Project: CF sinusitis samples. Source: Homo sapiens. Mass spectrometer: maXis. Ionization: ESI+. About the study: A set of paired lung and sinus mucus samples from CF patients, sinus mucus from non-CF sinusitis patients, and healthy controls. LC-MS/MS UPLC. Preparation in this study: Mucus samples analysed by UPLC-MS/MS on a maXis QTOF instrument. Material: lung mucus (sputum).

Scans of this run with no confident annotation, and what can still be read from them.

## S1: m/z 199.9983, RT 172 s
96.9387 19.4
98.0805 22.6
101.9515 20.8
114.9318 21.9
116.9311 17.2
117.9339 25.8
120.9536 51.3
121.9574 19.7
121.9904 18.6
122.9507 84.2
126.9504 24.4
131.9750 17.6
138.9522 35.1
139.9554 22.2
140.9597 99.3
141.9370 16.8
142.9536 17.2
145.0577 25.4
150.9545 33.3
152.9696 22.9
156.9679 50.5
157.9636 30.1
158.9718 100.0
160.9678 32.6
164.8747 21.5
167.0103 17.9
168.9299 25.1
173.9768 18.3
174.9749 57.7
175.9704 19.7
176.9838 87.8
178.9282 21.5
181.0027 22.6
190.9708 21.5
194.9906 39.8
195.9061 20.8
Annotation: Likely inorganic or metal-containing ion. (p = 0.65)

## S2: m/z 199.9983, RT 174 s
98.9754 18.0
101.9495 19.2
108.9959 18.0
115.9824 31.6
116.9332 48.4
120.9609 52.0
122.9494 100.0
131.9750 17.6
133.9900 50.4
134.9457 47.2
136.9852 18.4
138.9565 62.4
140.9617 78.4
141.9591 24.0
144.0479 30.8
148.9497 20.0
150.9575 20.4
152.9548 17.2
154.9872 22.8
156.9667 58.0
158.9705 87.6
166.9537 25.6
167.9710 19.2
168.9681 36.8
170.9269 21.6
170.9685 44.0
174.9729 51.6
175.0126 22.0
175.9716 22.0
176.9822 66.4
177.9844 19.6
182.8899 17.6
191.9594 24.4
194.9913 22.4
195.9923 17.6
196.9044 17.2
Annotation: Likely inorganic or metal-containing ion. (p = 0.65)

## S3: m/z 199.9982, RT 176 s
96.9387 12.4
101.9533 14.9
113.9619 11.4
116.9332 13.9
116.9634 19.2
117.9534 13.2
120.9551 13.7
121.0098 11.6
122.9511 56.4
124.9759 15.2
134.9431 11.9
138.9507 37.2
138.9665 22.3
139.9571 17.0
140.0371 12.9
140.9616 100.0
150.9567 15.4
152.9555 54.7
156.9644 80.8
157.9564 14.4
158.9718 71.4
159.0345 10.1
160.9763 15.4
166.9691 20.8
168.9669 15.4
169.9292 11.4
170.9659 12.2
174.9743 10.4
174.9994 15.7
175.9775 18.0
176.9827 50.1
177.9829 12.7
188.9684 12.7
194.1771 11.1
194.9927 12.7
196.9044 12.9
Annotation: Likely inorganic or metal-containing ion. (p = 0.80)

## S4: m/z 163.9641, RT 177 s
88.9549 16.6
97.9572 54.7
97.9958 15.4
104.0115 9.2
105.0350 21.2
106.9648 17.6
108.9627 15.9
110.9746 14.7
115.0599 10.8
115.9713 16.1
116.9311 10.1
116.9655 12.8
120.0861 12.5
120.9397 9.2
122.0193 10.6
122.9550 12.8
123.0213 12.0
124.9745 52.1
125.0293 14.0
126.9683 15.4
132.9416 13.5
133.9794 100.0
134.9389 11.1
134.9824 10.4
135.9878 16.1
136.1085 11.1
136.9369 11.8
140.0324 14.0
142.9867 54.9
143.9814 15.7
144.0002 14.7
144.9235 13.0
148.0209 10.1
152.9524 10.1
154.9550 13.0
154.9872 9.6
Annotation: Likely inorganic or metal-containing ion. (p = 0.80)

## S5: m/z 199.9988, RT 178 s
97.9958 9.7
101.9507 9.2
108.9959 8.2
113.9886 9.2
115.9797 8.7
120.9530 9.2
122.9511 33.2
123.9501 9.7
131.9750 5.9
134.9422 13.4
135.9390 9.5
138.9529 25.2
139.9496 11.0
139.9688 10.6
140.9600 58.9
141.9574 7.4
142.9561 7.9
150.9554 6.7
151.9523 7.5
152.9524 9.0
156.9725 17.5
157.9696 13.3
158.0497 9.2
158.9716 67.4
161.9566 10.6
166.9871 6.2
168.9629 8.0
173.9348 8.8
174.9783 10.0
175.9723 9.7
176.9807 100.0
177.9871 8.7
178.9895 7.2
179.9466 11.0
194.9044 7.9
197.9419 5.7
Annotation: Likely inorganic or metal-containing ion. (p = 0.80)

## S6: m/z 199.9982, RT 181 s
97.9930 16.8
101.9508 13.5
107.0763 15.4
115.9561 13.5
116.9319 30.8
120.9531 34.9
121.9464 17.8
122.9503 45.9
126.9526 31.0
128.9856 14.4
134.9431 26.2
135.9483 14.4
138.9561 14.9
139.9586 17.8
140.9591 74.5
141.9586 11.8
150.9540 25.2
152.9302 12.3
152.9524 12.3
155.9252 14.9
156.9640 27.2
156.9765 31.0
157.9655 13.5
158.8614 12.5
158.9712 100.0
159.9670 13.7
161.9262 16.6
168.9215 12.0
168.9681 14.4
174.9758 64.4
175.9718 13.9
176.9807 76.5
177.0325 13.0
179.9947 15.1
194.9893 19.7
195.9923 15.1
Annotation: Likely inorganic or metal-containing ion. (p = 0.80)

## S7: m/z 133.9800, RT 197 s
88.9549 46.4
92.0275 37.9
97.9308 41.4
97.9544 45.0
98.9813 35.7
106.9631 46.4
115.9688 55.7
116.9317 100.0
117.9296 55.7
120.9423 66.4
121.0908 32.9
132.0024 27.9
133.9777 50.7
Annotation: Likely inorganic or metal-containing ion. (p = 0.80)

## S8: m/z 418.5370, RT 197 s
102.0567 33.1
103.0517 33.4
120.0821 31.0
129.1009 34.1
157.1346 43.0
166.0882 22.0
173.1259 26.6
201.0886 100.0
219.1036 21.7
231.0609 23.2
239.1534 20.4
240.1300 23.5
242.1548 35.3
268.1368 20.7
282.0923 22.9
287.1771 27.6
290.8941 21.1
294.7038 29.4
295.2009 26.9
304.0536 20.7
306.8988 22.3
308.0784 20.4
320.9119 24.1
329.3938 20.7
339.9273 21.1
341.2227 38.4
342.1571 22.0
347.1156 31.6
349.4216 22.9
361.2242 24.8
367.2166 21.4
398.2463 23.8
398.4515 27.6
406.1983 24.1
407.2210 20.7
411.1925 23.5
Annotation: No confident formula. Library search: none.

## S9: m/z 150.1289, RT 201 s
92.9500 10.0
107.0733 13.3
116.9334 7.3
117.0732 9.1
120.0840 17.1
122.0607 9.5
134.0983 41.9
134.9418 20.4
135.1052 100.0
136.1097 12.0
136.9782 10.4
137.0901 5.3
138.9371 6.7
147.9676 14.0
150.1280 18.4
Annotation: Ion formula C10H16N+; adduct and structure open. A better scan would help confirm this.

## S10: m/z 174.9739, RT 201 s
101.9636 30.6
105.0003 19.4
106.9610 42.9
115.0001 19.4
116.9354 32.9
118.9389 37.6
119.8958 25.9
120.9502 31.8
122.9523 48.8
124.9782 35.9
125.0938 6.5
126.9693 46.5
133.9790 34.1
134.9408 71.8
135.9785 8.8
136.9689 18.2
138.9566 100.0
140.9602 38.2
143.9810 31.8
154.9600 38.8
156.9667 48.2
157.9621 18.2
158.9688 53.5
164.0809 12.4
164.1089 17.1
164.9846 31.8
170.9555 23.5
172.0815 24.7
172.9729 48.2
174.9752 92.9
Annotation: Likely inorganic or metal-containing ion. (p = 0.65)

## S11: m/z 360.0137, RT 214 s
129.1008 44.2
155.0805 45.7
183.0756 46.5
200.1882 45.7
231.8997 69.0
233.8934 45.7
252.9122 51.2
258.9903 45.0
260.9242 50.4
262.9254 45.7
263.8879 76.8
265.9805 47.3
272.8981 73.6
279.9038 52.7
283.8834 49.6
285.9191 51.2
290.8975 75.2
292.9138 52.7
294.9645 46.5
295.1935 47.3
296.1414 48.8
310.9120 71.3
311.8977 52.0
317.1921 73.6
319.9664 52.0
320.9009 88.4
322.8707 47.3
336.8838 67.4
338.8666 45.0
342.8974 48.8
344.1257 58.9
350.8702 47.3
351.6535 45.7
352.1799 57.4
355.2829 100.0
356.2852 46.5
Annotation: Likely inorganic or metal-containing ion. (p = 0.65)

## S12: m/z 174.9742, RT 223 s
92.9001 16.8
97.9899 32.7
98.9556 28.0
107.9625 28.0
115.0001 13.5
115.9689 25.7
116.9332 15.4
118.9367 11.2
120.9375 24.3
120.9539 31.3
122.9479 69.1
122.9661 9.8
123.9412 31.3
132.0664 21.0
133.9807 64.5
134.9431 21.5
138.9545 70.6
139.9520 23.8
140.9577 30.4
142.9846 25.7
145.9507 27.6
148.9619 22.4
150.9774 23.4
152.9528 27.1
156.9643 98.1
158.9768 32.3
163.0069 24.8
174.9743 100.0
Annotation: Likely inorganic or metal-containing ion. (p = 0.65)

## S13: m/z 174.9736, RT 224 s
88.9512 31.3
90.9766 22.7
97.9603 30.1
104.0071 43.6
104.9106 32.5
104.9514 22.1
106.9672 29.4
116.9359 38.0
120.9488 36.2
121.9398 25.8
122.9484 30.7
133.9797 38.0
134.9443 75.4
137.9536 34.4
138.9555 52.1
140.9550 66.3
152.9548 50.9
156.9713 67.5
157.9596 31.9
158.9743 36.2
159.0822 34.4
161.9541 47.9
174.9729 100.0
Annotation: Likely inorganic or metal-containing ion. (p = 0.65)

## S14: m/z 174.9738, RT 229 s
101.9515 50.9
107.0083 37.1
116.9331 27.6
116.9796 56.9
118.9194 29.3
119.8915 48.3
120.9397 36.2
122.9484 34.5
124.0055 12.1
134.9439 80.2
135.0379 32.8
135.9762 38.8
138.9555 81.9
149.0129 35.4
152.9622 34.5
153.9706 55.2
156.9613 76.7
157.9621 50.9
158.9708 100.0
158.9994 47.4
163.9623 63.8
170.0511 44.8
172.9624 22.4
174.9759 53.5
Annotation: Likely inorganic or metal-containing ion. (p = 0.65)

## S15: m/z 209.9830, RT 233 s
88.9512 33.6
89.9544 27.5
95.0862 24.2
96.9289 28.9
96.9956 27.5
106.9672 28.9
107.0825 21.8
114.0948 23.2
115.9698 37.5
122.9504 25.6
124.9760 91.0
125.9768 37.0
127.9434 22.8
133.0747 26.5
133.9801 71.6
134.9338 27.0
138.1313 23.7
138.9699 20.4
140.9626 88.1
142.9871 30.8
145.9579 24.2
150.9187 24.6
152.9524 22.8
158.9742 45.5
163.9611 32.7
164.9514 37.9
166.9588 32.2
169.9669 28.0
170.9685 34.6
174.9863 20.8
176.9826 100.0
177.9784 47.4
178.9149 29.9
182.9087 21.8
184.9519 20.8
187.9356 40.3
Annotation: Likely inorganic or metal-containing ion. (p = 0.65)
